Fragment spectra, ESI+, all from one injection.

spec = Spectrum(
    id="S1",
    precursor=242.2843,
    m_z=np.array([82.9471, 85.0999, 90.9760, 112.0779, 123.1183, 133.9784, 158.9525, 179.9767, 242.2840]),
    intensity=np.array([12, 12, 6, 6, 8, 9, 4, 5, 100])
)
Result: Tentative composition C16H36N+. It comes off at 856 s.

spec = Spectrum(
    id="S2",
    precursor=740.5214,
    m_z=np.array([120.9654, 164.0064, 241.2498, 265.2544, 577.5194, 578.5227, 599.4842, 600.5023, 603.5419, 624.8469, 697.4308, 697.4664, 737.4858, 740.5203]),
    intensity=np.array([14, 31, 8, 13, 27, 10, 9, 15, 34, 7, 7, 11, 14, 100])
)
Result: The ion is C39H76NNaO8P+. This ion alone may not settle the call. It comes off at 835 s.

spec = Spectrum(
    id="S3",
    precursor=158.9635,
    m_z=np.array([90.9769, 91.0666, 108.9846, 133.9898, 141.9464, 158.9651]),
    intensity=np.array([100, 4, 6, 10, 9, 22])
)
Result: Likely inorganic or metal-containing ion. It comes off at 842 s.

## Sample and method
Sample origin: Mus musculus
Instrument: Bruker impact HD (Q-TOF)
Study design: Untargeted metabolomics of maternal and fetal samples from mice at embryonic day 15.5 in a maternal immune stimulation (MIA) pregnancy model.
Time: embryonic day 15.5
Project: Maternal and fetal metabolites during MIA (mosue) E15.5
